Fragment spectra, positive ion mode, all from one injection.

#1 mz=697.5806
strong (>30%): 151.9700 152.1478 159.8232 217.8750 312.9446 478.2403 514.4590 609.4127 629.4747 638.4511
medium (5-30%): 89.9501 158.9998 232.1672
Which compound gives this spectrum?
Ion formula probably C41H78NO7+. The selected precursor is its M+1 isotope peak. RT = 286 s CE 35.

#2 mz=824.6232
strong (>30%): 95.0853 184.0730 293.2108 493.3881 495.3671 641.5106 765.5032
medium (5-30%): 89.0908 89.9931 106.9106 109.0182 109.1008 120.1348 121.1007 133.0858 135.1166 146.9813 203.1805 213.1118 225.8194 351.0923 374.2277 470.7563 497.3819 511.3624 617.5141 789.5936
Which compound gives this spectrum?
Fragments with one fitting formula: 135.1166 C10H15+, 133.0858 C6H13O3+, 121.1007 C9H13+, 109.1008 C8H13+, 95.0853 C7H11+. RT = 287 s CE 35.

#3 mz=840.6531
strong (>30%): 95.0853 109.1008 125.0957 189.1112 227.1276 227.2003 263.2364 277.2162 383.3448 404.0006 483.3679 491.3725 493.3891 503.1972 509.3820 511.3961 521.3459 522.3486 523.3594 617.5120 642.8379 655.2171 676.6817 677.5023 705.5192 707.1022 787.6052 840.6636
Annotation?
Fragments with one fitting formula: 125.0957 C8H13O+, 109.1008 C8H13+, 95.0853 C7H11+. RT = 287 s CE 35.

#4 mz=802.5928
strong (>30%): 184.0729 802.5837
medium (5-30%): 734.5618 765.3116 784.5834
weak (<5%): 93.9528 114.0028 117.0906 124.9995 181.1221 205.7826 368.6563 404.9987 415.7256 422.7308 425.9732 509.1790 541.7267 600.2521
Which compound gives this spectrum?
Probably PC 36:2;O, C44H84NO9P, as [M+H]+. This scan alone may not settle the call. (p = 0.87). RT = 288 s CE 35.
Peak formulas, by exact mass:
784.5834: C44H83NO8P+
184.0729: C5H15NO4P+
124.9995: C2H6O4P+

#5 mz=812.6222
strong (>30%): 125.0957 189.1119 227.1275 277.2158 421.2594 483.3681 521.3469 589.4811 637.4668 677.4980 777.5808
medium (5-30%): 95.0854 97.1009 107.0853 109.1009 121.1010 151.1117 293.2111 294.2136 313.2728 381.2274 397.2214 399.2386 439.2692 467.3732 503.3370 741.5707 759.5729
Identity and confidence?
Ion formula probably C46H86NO10+. (p = 0.83). RT = 288 s CE 35.
Peak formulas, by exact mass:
759.5729: C46H79O8+
741.5707: C42H79NO9+•
637.4668: C37H65O8+
589.4811: C37H65O5+
483.3681: C28H51O6+
467.3732: C28H51O5+
439.2692: C24H39O7+
421.2594: C27H35NO3+•
399.2386: C24H33NO4+•
397.2214: C21H33O7+
381.2274: C21H33O6+
313.2728: C19H37O3+
293.2111: C18H29O3+
277.2158: C18H29O2+
227.1275: C12H19O4+
189.1119: C9H17O4+
151.1117: C10H15O+
125.0957: C8H13O+
121.1010: C9H13+
109.1009: C8H13+
107.0853: C8H11+
97.1009: C7H13+
95.0854: C7H11+

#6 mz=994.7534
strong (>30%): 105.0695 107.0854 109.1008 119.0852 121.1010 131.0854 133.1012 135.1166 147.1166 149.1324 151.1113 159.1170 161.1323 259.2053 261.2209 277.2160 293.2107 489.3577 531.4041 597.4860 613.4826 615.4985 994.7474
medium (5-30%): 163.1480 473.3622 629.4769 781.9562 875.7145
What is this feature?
Fragments with one fitting formula: 163.1480 C12H19+, 161.1323 C12H17+, 159.1170 C12H15+, 151.1113 C10H15O+, 149.1324 C11H17+, 147.1166 C11H15+, 135.1166 C10H15+, 133.1012 C10H13+, 131.0854 C10H11+, 121.1010 C9H13+, 119.0852 C9H11+, 109.1008 C8H13+, 107.0854 C8H11+, 105.0695 C8H9+. RT = 289 s CE 35.

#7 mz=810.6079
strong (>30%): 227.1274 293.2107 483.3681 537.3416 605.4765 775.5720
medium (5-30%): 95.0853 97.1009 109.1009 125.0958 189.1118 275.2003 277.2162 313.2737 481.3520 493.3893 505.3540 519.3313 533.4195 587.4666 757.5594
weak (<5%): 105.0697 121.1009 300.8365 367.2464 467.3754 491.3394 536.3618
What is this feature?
Fragments with one fitting formula: 125.0958 C8H13O+, 109.1009 C8H13+, 97.1009 C7H13+, 95.0853 C7H11+. RT = 289 s CE 35.

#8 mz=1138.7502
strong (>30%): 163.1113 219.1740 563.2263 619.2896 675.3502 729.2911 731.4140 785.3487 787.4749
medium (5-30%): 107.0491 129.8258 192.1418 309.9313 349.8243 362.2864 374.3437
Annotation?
Fragments with one fitting formula: 163.1113 C11H15O+, 107.0491 C7H7O+. RT = 290 s CE 35.

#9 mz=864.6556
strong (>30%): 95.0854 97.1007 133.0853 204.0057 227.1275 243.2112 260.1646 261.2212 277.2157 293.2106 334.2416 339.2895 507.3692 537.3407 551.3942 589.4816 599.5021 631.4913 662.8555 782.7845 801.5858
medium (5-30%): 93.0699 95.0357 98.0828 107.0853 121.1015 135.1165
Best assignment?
Fragments with one fitting formula: 135.1165 C10H15+, 133.0853 C6H13O3+, 121.1015 C9H13+, 107.0853 C8H11+, 97.1007 C7H13+, 95.0854 C7H11+, 93.0699 C7H9+. Possible markers: 133.0853 (polyethylene glycol unit). RT = 291 s CE 35.

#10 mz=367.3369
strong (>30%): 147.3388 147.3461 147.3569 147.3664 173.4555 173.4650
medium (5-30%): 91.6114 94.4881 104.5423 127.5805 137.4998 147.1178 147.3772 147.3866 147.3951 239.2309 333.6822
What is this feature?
Ion formula probably C27H43+. This scan alone may not settle the call. Some main peaks are unassigned, so the spectrum may be mixed. RT = 292 s CE 35.

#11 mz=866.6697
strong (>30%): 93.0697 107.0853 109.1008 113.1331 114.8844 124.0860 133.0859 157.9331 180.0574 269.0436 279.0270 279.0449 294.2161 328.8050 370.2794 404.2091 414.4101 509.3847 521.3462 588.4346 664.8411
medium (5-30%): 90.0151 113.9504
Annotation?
Fragments with one fitting formula: 133.0859 C6H13O3+, 124.0860 C6H10N3+, 109.1008 C8H13+, 107.0853 C8H11+, 93.0697 C7H9+. Possible markers: 133.0859 (polyethylene glycol unit). RT = 293 s CE 35.

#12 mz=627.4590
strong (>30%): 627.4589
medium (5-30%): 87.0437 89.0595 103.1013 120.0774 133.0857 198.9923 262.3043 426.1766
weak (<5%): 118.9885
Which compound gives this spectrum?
Fragments with one fitting formula: 133.0857 C6H13O3+, 89.0595 C4H9O2+, 87.0437 C4H7O2+. Possible markers: 133.0857 (polyethylene glycol unit), 89.0595 (polyethylene glycol unit). RT = 295 s CE 35.

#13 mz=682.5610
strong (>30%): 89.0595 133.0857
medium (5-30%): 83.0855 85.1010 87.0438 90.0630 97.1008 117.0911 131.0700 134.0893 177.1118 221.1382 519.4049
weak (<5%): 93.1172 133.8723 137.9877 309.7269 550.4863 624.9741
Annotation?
Fragments with one fitting formula: 133.0857 C6H13O3+, 131.0700 C6H11O3+, 117.0911 C6H13O2+, 97.1008 C7H13+, 89.0595 C4H9O2+, 87.0438 C4H7O2+, 85.1010 C6H13+, 83.0855 C6H11+. Possible markers: 133.0857 (polyethylene glycol unit), 89.0595 (polyethylene glycol unit). The spectrum may be mixed. RT = 295 s CE 35.

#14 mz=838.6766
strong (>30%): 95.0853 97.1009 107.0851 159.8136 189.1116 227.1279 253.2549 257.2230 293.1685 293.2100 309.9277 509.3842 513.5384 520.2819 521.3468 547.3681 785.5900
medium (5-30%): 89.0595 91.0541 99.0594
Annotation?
Fragments with one fitting formula: 107.0851 C8H11+, 97.1009 C7H13+, 95.0853 C7H11+, 91.0541 C7H7+, 89.0595 C4H9O2+. Possible markers: 91.0541 (benzyl or tropylium), 89.0595 (polyethylene glycol unit). RT = 297 s CE 35.

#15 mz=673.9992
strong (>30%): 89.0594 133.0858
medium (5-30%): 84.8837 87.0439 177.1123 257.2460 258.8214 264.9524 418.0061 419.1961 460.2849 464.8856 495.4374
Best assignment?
Fragments with one fitting formula: 133.0858 C6H13O3+, 89.0594 C4H9O2+, 87.0439 C4H7O2+. Possible markers: 133.0858 (polyethylene glycol unit), 89.0594 (polyethylene glycol unit). RT = 299 s CE 35.

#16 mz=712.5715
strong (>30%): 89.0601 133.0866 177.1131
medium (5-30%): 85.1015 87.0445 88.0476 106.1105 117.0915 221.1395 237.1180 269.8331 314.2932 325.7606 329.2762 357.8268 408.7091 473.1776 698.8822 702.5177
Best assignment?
Fragments with one fitting formula: 89.0601 C4H9O2+, 85.1015 C6H13+. Possible markers: 89.0601 (polyethylene glycol unit). The spectrum may be mixed. RT = 299 s CE 35.

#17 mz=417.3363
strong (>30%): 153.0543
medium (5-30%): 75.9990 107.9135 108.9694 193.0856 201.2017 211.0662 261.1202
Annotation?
Ion formula probably C27H45O3+. Some main peaks are unassigned, so the spectrum may be mixed. RT = 300 s CE 35.

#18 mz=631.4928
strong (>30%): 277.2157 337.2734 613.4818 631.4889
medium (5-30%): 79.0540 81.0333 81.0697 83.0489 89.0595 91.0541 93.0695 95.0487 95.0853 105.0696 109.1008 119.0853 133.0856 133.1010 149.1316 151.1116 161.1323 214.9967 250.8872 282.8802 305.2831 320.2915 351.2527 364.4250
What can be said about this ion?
Ion formula probably C39H67O6+. This spectrum alone may not be enough to confirm it. (p = 0.74). RT = 302 s CE 35.
Peak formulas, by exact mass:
631.4889: precursor
613.4818: C39H65O5+
351.2527: C21H35O4+
337.2734: C21H37O3+
305.2831: C21H37O+
277.2157: C18H29O2+
161.1323: C12H17+
151.1116: C10H15O+
149.1316: C11H17+
133.1010: C10H13+
119.0853: C9H11+
109.1008: C8H13+
105.0696: C8H9+
95.0853: C7H11+
95.0487: C6H7O+
93.0695: C7H9+
91.0541: C7H7+
83.0489: C5H7O+
81.0697: C6H9+
81.0333: C5H5O+
79.0540: C6H7+

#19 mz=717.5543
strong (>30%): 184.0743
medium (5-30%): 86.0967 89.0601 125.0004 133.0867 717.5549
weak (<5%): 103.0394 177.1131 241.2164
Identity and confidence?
Ion C39H78N2O7P+, likely [M+H]+ of C39H77N2O7P; structure open. (p = 0.85) The spectrum may be mixed. RT = 302 s CE 35.
Peak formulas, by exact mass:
717.5549: precursor
184.0743: C12H10NO+
125.0004: C2H6O4P+
86.0967: C5H12N+

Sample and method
Sample origin: Homo sapiens
MS platform: Obitrap ID-X Tribrid
Sample metadata: method: reversed-phase C18, positive ESI, lipidomics; decomposition stage: Fresh; material: tibial bone; time: 2-10 days (fresh, pre-placement); clinical group: deceased body donor
Title: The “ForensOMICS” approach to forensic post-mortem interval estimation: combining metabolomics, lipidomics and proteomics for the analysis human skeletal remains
